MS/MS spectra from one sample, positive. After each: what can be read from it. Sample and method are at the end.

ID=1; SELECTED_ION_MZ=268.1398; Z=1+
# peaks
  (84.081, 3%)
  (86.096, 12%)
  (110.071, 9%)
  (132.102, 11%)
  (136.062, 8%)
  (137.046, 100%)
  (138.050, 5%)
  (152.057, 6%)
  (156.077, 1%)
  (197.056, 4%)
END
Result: Ion formula probably C10H22NO7+. Another ion of the same compound would help confirm this. RT = 0.4 min.
Annotated peaks: m/z 86.096 C5H12N+ | m/z 132.102 C6H14NO2+ | m/z 152.057 C4H10NO5+

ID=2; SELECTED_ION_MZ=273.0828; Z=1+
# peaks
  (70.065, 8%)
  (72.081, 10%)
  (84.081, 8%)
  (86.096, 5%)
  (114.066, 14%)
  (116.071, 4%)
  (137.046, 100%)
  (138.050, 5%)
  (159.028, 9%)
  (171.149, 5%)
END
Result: Ion formula probably C10H9N8O2+. This scan alone may not settle the call. RT = 0.5 min.
Annotated peaks: m/z 137.046 C5H5N4O+

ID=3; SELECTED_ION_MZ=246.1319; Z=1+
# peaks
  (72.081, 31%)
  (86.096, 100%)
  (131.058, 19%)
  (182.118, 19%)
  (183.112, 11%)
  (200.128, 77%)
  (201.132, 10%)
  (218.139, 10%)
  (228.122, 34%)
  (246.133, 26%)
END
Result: Ion C11H20NO5+, likely [M+H]+ of C11H19NO5; structure open. Likely class: Carboxylic acids and derivatives. RT = 0.5 min.
Annotated peaks: m/z 72.081 C4H10N+ | m/z 86.096 C5H12N+ | m/z 182.118 C10H16NO2+ loss of CH2O2 + H2O | m/z 200.128 C10H18NO3+ loss of CH2O2 | m/z 218.139 C10H20NO4+ loss of CO | m/z 228.122 C11H18NO4+ loss of H2O | m/z 246.133 C11H20NO5+ precursor

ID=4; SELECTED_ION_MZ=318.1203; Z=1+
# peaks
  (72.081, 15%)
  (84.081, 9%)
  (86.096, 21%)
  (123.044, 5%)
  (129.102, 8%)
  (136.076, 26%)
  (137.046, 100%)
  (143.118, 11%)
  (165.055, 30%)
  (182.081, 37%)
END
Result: By mass alone: 86.096 C5H12N+, 84.081 C5H10N+, 72.081 C4H10N+. RT = 0.5 min

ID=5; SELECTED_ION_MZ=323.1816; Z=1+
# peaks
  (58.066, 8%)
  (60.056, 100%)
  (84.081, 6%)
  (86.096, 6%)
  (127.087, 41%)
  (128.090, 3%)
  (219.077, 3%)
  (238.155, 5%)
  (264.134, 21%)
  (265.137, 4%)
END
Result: Ion formula probably C14H23N6O3+. RT = 0.5 min.
Annotated peaks: m/z 58.066 C3H8N+ | m/z 84.081 C5H10N+ | m/z 86.096 C5H12N+ | m/z 127.087 C6H11N2O+ | m/z 238.155 C12H20N3O2+ loss of C2H3N3O | m/z 264.134 C13H18N3O3+ loss of CH5N3

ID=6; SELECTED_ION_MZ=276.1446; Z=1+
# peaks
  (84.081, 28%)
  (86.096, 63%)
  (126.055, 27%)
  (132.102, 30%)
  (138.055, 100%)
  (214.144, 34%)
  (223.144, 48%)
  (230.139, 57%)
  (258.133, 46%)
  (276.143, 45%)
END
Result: Ion formula probably C12H22NO6+. This scan alone may not settle the call. RT = 0.5 min.
Annotated peaks: m/z 84.081 C5H10N+ | m/z 86.096 C5H12N+ | m/z 126.055 C6H8NO2+ | m/z 132.102 C6H14NO2+ | m/z 138.055 C7H8NO2+ | m/z 214.144 C11H20NO3+ loss of CH2O3 | m/z 230.139 C11H20NO4+ loss of CH2O2 | m/z 258.133 C12H20NO5+ loss of H2O | m/z 276.143 C12H22NO6+ precursor

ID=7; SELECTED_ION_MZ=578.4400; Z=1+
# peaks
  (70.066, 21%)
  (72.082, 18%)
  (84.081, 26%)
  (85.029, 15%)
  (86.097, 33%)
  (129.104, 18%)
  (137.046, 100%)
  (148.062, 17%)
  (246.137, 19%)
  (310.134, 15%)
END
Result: By mass alone: 86.097 C5H12N+, 85.029 C4H5O2+, 84.081 C5H10N+, 72.082 C4H10N+, 70.066 C4H8N+. RT = 0.5 min

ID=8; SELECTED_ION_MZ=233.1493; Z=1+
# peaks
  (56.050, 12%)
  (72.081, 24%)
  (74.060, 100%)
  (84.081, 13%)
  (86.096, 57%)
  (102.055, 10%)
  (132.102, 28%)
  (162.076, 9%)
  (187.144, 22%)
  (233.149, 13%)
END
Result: Ion C10H21N2O4+, likely [M+H]+ of C10H20N2O4; structure open. Likely class: Carboxylic acids and derivatives. RT = 0.5 min.
Annotated peaks: m/z 56.050 C3H6N+ | m/z 72.081 C4H10N+ | m/z 74.060 C3H8NO+ | m/z 84.081 C5H10N+ | m/z 86.096 C5H12N+ | m/z 102.055 C4H8NO2+ | m/z 132.102 C6H14NO2+ | m/z 162.076 C6H12NO4+ loss of C4H9N | m/z 187.144 C9H19N2O2+ loss of CH2O2 | m/z 233.149 C10H21N2O4+ precursor
Chance of each structure for C10H20N2O4 [M+H]+: Threonylleucine, CC(C)CC(NC(=O)C(N)C(C)O)C(=O)O: 7% | Thr-Ile, CCC(C)C(NC(=O)C(N)C(C)O)C(=O)O: 6% | other: 87%

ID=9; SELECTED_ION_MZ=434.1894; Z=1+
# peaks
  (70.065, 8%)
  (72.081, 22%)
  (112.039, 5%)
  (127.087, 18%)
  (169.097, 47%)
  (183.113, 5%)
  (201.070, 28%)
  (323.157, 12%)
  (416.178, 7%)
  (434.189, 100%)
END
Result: Ion C17H32N5O4S2+, likely [M+H]+ of C17H31N5O4S2; structure open. Likely class: Carboxylic acids and derivatives. RT = 0.5 min.
Annotated peaks: m/z 70.065 C4H8N+ | m/z 72.081 C4H10N+ | m/z 112.039 C5H6NO2+ | m/z 127.087 C6H11N2O+ | m/z 169.097 C8H13N2O2+ | m/z 183.113 C9H15N2O2+ | m/z 416.178 C17H30N5O3S2+ loss of H2O | m/z 434.189 C17H32N5O4S2+ precursor

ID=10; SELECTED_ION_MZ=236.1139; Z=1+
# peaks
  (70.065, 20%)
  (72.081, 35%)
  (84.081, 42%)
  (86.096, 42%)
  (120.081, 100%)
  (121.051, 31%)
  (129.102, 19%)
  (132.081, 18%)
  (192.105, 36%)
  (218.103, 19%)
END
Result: Ion C9H18NO6+, likely [M+H]+ of C9H17NO6; structure open. This scan alone may not settle the call. RT = 0.5 min.
Annotated peaks: m/z 70.065 C4H8N+ | m/z 72.081 C4H10N+ | m/z 84.081 C5H10N+ | m/z 86.096 C5H12N+ | m/z 120.081 C8H10N+ | m/z 218.103 C9H16NO5+ loss of H2O

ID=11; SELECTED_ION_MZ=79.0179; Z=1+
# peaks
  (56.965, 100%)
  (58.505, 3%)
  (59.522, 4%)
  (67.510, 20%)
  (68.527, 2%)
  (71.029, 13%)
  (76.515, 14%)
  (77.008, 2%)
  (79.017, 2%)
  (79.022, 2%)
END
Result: Ion formula probably C5H3O+. May be an in-source fragment. Some main peaks are unassigned, so the spectrum may be mixed. RT = 0.6 min

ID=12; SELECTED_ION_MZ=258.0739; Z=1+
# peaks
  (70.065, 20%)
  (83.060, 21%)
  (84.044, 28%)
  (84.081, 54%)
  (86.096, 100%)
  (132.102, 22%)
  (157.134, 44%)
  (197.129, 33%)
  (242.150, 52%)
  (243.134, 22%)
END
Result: [M+K]+ of C9H17NO5; a weak lead is pantothenic acid, CC(C)(CO)C(O)C(=O)NCCC(=O)O or something close to it. Another ion of the same compound would help confirm this. RT = 0.6 min.
Annotated peaks: m/z 70.065 C4H8N+ | m/z 84.044 C4H6NO+ | m/z 84.081 C5H10N+ | m/z 86.096 C5H12N+ | m/z 132.102 C6H14NO2+

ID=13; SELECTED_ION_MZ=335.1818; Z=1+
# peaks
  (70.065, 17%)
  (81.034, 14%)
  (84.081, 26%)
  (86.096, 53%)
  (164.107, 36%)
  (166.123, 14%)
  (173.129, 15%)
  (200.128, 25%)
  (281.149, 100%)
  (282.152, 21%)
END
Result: Mass differences fit 3 H2O to 281.149, C6H10O5 to 173.129. Candidate ion formulas, none certain: C14H27N2O7+ (score 0.51, explains 100%). If right, neutral C14H26N2O7, [M+H]+. If C14H27N2O7+: fragment formulas: 281.149 C14H21N2O4+, 200.128 C10H18NO3+, 173.129 C8H17N2O2+, 166.123 C10H16NO+, 164.107 C10H14NO+, 86.096 C5H12N+, 84.081 C5H10N+, 81.034 C5H5O+, 70.065 C4H8N+. RT = 0.6 min

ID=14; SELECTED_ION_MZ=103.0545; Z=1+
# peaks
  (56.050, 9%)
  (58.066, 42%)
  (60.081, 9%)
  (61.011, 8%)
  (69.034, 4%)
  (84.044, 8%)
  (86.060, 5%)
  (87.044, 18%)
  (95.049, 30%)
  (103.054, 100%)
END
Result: The ion is C8H7+. This scan alone may not settle the call. RT = 0.6 min

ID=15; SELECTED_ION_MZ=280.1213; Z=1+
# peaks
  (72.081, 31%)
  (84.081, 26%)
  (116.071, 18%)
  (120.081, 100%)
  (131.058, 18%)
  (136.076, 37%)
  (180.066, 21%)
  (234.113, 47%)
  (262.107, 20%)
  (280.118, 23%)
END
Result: By mass alone: 120.081 C8H10N+, 116.071 C5H10NO2+, 84.081 C5H10N+, 72.081 C4H10N+. RT = 0.6 min

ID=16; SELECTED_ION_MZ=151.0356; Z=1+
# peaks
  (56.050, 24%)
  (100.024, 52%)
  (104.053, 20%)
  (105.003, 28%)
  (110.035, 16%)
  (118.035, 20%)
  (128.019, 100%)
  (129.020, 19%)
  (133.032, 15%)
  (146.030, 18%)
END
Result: Likely magnesium adduct ion: MgC5H7N2O2+. This scan alone may not settle the call. RT = 0.6 min

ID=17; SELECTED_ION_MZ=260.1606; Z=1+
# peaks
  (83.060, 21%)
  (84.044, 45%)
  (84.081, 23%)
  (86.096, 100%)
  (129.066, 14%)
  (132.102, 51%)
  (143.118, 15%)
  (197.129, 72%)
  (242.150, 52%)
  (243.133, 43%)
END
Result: [M+H]+ of C11H21N3O4; a weak lead is Gln-Leu, CC(C)CC(NC(=O)C(N)CCC(N)=O)C(=O)O or something close to it. Likely class: Carboxylic acids and derivatives. RT = 0.6 min.
Annotated peaks: m/z 83.060 C4H7N2+ | m/z 84.044 C4H6NO+ | m/z 84.081 C5H10N+ | m/z 86.096 C5H12N+ | m/z 129.066 C5H9N2O2+ | m/z 132.102 C6H14NO2+ | m/z 143.118 C7H15N2O+ | m/z 197.129 C10H17N2O2+ loss of CH5NO2 | m/z 242.150 C11H20N3O3+ loss of H2O | m/z 243.133 C11H19N2O4+ loss of NH3
Chance of each structure for C11H21N3O4 [M+H]+: Gln-Leu, CC(C)CC(NC(=O)C(N)CCC(N)=O)C(=O)O: 52% | Gln-Ile, CCC(C)C(NC(=O)C(N)CCC(N)=O)C(=O)O: 5% | other: 43%

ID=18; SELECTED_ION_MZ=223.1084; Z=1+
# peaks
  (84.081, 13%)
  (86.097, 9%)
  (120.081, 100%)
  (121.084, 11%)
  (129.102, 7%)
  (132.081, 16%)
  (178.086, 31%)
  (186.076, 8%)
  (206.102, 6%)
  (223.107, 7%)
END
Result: Ion C11H15N2O3+, likely [M+H]+ of C11H14N2O3; structure open. Likely class: Carboxylic acids and derivatives. RT = 0.6 min.
Annotated peaks: m/z 84.081 C5H10N+ | m/z 86.097 C5H12N+ | m/z 120.081 C8H10N+ | m/z 132.081 C9H10N+ loss of C2H5NO3 | m/z 178.086 C10H12NO2+ loss of CH3NO | m/z 223.107 C11H15N2O3+ precursor

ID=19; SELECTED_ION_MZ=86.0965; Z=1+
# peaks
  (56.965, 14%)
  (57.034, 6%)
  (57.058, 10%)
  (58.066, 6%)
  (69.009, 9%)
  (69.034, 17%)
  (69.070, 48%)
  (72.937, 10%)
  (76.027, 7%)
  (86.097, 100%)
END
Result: Ion C5H12N+, likely [M+H]+ of C5H11N; structure open. RT = 0.6 min.
Annotated peaks: m/z 58.066 C3H8N+ loss of C2H4 | m/z 69.070 C5H9+ loss of NH3 | m/z 86.097 C5H12N+ precursor
Chance of each structure for C5H11N [M+H]+: Piperidine, C1CCNCC1: 8% | pentan-2-imine, CCCC(C)=N: 4% | 2-Methylpyrrolidine, CC1CCCN1: 3% | other: 85%

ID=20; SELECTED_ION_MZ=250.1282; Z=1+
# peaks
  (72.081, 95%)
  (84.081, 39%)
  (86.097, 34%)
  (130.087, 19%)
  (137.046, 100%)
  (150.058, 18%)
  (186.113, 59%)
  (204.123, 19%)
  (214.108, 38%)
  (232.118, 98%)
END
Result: Ion C10H20NO6+, likely [M+H]+ of C10H19NO6; structure open. RT = 0.6 min.
Annotated peaks: m/z 72.081 C4H10N+ | m/z 84.081 C5H10N+ | m/z 86.097 C5H12N+ | m/z 130.087 C6H12NO2+ | m/z 186.113 C9H16NO3+ loss of CH2O2 + H2O | m/z 204.123 C9H18NO4+ loss of CH2O2 | m/z 214.108 C10H16NO4+ loss of 2 H2O | m/z 232.118 C10H18NO5+ loss of H2O
Chance of each structure for C10H19NO6 [M+H]+: CC(C)C(NCC(=O)C(O)C(O)CO)C(=O)O: 8% | Conagenin, CC(O)C(C)C(O)C(=O)NC(C)(CO)C(=O)O: 5% | other: 87%

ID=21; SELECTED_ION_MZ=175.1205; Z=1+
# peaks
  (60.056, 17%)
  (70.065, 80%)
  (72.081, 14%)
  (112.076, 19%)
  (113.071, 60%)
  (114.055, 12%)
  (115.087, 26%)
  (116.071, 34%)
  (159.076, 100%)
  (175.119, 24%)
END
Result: Likely Arginine, NC(N)=NCCCC(N)C(=O)O (C6H14N4O2, [M+H]+). Likely class: Carboxylic acids and derivatives. RT = 0.7 min.
Annotated peaks: m/z 70.065 C4H8N+ | m/z 72.081 C4H10N+ | m/z 113.071 C5H9N2O+ loss of CH6N2O | m/z 114.055 C5H8NO2+ loss of CH7N3 | m/z 115.087 C5H11N2O+ loss of CH4N2O | m/z 116.071 C5H10NO2+ (*CCCC(N)C(=O)O) | m/z 175.119 C6H15N4O2+ precursor
Chance of each structure for C6H14N4O2 [M+H]+: Arginine, NC(N)=NCCCC(N)C(=O)O: 89% | other: 11%

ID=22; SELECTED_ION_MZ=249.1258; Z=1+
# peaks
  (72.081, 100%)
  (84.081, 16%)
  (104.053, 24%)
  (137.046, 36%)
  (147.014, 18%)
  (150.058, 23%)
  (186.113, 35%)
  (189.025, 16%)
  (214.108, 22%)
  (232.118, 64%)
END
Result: Ion C10H21N2O3S+, likely [M+H]+ of C10H20N2O3S; structure open. Likely class: Carboxylic acids and derivatives. RT = 0.7 min.
Annotated peaks: m/z 72.081 C4H10N+ | m/z 84.081 C5H10N+ | m/z 104.053 C4H10NS+ | m/z 150.058 C5H12NO2S+ loss of C5H9NO | m/z 186.113 C9H16NO3+ loss of CH5NS
Chance of each structure for C10H20N2O3S [M+H]+: CSCCC(NC(=O)C(N)C(C)C)C(=O)O: 30% | other: 70%

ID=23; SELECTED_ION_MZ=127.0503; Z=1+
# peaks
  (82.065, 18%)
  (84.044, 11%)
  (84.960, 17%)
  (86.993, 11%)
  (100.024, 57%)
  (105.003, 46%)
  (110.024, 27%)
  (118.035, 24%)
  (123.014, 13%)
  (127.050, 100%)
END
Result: Tentatively Thymine, Cc1cnc(O)nc1O (C5H6N2O2, [M+H]+). Some main peaks are unassigned, so the spectrum may be mixed. RT = 0.7 min

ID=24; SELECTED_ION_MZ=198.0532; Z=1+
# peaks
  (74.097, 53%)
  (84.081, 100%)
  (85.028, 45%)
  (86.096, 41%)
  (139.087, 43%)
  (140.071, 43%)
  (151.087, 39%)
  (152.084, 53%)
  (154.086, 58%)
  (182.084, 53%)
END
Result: Ion C7H13KNO3+, likely [M+K]+ of C7H13NO3; structure open. Another ion of the same compound would help confirm this. RT = 0.7 min.
Annotated peaks: m/z 74.097 C4H12N+ | m/z 84.081 C5H10N+ | m/z 85.028 C4H5O2+ | m/z 86.096 C5H12N+ | m/z 140.071 C7H10NO2+ loss of H3KO

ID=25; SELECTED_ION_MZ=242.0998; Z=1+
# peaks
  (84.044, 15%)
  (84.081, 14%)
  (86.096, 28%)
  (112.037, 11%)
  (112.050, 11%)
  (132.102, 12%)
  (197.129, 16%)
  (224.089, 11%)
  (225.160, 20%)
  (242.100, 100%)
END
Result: Tentatively pantothenic acid, CC(C)(CO)C(O)C(=O)NCCC(=O)O (C9H17NO5, [M+Na]+). RT = 0.7 min.
Annotated peaks: m/z 84.044 C4H6NO+ | m/z 84.081 C5H10N+ | m/z 86.096 C5H12N+ | m/z 112.037 C3H7NNaO2+ | m/z 132.102 C6H14NO2+ | m/z 224.089 C9H15NNaO4+ loss of H2O | m/z 242.100 C9H17NNaO5+ precursor
Chance of each structure for C9H17NO5 [M+Na]+: pantothenic acid, CC(C)(CO)C(O)C(=O)NCCC(=O)O: 57% | other: 43%

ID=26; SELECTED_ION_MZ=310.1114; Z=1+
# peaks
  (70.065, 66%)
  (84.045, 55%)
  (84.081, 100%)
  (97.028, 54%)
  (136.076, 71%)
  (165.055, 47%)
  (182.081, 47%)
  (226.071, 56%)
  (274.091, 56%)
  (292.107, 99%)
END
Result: Ion formula probably C11H20NO9+. RT = 0.7 min.
Annotated peaks: m/z 70.065 C4H8N+ | m/z 84.045 C4H6NO+ | m/z 84.081 C5H10N+ | m/z 97.028 C5H5O2+ | m/z 136.076 C8H10NO+ | m/z 165.055 C9H9O3+ | m/z 182.081 C9H12NO3+ | m/z 226.071 C10H12NO5+ loss of CH8O4 | m/z 274.091 C11H16NO7+ loss of 2 H2O
Chance of each structure for C11H19NO9 [M+H]+: O=C(O)CCC(NCC(=O)C(O)C(O)C(O)CO)C(=O)O: 10% | other: 90%

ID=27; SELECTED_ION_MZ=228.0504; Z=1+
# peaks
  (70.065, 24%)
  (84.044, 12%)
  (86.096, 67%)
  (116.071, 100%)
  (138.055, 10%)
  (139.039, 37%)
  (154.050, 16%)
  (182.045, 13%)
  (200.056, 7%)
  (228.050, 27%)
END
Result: The ion is C9H10NO6+. RT = 0.7 min

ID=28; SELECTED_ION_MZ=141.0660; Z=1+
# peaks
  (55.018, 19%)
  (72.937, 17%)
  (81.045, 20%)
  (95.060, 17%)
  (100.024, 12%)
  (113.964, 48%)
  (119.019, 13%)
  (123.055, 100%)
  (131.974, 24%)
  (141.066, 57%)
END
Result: Ion C6H9N2O2+, likely [M+H]+ of C6H8N2O2; structure open. RT = 0.7 min.
Annotated peaks: m/z 55.018 C3H3O+ loss of C3H6N2O | m/z 81.045 C4H5N2+ loss of C2H4O2 | m/z 95.060 C5H7N2+ loss of CH2O2 | m/z 123.055 C6H7N2O+ loss of H2O | m/z 141.066 C6H9N2O2+ precursor
Chance of each structure for C6H8N2O2 [M+H]+: imidazole propionate, O=C(O)CCc1c[nH]cn1: 29% | other: 71%

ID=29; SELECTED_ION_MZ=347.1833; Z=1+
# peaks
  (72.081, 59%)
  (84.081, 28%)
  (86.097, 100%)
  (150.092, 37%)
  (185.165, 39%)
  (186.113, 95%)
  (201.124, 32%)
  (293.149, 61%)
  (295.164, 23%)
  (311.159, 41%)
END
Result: Ion C15H27N2O7+, likely [M+H]+ of C15H26N2O7; structure open. RT = 0.7 min.
Annotated peaks: m/z 72.081 C4H10N+ | m/z 84.081 C5H10N+ | m/z 86.097 C5H12N+ | m/z 150.092 C9H12NO+ | m/z 185.165 C10H21N2O+ | m/z 186.113 C9H16NO3+ | m/z 201.124 C9H17N2O3+ | m/z 293.149 C15H21N2O4+ loss of 3 H2O | m/z 311.159 C15H23N2O5+ loss of 2 H2O

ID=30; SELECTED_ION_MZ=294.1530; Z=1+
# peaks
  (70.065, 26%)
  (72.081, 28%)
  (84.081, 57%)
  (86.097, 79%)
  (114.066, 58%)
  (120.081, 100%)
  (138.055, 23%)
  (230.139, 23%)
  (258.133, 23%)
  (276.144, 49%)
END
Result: Ion C12H24NO7+, likely [M+H]+ of C12H23NO7; structure open. Likely class: Carboxylic acids and derivatives. RT = 0.7 min.
Annotated peaks: m/z 70.065 C4H8N+ | m/z 72.081 C4H10N+ | m/z 84.081 C5H10N+ | m/z 86.097 C5H12N+ | m/z 120.081 C8H10N+ | m/z 138.055 C7H8NO2+ | m/z 230.139 C11H20NO4+ loss of CH2O2 + H2O | m/z 258.133 C12H20NO5+ loss of 2 H2O | m/z 276.144 C12H22NO6+ loss of H2O
Chance of each structure for C12H23NO7 [M+H]+: CC(C)CC(NC(C=O)C(O)C(O)C(O)CO)C(=O)O: 7% | CC(C)CC(NCC(=O)C(O)C(O)C(O)CO)C(=O)O: 6% | other: 87%

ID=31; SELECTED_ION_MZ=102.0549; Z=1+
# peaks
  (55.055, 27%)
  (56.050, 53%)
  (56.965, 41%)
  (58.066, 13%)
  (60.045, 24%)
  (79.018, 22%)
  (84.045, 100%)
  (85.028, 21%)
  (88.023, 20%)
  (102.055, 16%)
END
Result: Ion C4H8NO2+, likely [M+H]+ of C4H7NO2; structure open. RT = 0.7 min.
Annotated peaks: m/z 56.050 C3H6N+ loss of CH2O2 | m/z 58.066 C3H8N+ loss of CO2 | m/z 60.045 C2H6NO+ loss of C2H2O | m/z 84.045 C4H6NO+ loss of H2O | m/z 85.028 C4H5O2+ loss of NH3 | m/z 102.055 C4H8NO2+ precursor

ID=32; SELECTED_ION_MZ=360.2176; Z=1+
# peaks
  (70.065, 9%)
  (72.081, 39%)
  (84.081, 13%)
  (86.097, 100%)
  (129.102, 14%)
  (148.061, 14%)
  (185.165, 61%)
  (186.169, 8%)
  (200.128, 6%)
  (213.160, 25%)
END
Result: Ion formula probably C21H30NO4+. This spectrum alone may not be enough to confirm it. RT = 0.7 min.
Annotated peaks: m/z 70.065 C4H8N+ | m/z 72.081 C4H10N+ | m/z 84.081 C5H10N+ | m/z 86.097 C5H12N+ | m/z 148.061 C5H10NO4+ | m/z 200.128 C10H18NO3+

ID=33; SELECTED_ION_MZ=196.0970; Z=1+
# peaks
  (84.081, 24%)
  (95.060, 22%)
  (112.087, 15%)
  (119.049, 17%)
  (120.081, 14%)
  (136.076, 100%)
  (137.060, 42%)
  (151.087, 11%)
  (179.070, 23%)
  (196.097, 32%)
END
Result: Tentatively Tyrosine methyl ester, COC(=O)C(N)Cc1ccc(O)cc1 (C10H13NO3, [M+H]+). RT = 0.8 min.
Annotated peaks: m/z 84.081 C5H10N+ | m/z 119.049 C8H7O+ loss of C2H7NO2 | m/z 120.081 C8H10N+ loss of C2H4O3 | m/z 136.076 C8H10NO+ loss of C2H4O2 | m/z 137.060 C8H9O2+ loss of C2H5NO | m/z 179.070 C10H11O3+ loss of NH3 | m/z 196.097 C10H14NO3+ precursor
Chance of each structure for C10H13NO3 [M+H]+: Tyrosine methyl ester, COC(=O)C(N)Cc1ccc(O)cc1: 56% | other: 44%

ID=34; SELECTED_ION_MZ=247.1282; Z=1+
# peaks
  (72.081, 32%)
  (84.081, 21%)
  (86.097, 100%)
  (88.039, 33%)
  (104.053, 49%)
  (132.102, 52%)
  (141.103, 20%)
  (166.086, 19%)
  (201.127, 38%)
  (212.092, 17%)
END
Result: [M+H]+ of C10H18N2O5; a weak lead is Asp-Ile, CCC(C)C(NC(=O)C(N)CC(=O)O)C(=O)O or something close to it. Likely class: Carboxylic acids and derivatives. RT = 0.8 min.
Annotated peaks: m/z 72.081 C4H10N+ | m/z 84.081 C5H10N+ | m/z 86.097 C5H12N+ | m/z 88.039 C3H6NO2+ | m/z 132.102 C6H14NO2+ | m/z 141.103 C7H13N2O+ | m/z 166.086 C9H12NO2+ loss of CH7NO3 | m/z 212.092 C10H14NO4+ loss of H2O + NH3
Chance of each structure for C10H18N2O5 [M+H]+: Asp-Ile, CCC(C)C(NC(=O)C(N)CC(=O)O)C(=O)O: 60% | aspartylleucine, CC(C)CC(NC(=O)C(N)CC(=O)O)C(=O)O: 11% | other: 29%

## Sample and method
Organism or sample type: Mus musculus
Instrument: Q-Exactive
Preparation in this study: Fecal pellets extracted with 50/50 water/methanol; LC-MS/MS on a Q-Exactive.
Sample metadata: extract: 50/50 water/methanol; genotype: LDLR knockout; treatment: room air control; time: collection 1; setting: On counter; dose: 4 weeks; material: feces; medium: high-fat diet; cage: 11; latitude and longitude as deposited: 32.84 N, 117.26 W
Title: Mouse Fecal Metabolites
Keywords: Mouse, Fecal, Feces
